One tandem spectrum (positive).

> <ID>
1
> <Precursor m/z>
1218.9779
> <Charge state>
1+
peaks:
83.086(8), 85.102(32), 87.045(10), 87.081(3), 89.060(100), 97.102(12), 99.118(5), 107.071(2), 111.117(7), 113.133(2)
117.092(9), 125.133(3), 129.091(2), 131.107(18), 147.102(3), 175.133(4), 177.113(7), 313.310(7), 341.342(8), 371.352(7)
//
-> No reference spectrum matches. No confident formula. Low-mass fragments fit 131.107 C7H15O2+, 117.092 C6H13O2+, 111.117 C8H15+, 97.102 C7H13+, 89.060 C4H9O2+, 87.045 C4H7O2+, 85.102 C6H13+, 83.086 C6H11+. Commonly read as 89.060 (polyethylene glycol unit), though other structures fit. Observed at 13.2 min.

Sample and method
Sample origin: Mus musculus
MS platform: Q Exactive
Preparation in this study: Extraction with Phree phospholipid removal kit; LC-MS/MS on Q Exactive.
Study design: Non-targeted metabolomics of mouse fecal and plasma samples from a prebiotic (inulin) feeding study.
Treatment: inulin prebiotic
Extract: Phree phospholipid removal kit
Material: plasma
Project: Plasma and Fecal Samples
Keywords: metabolomics, plasma
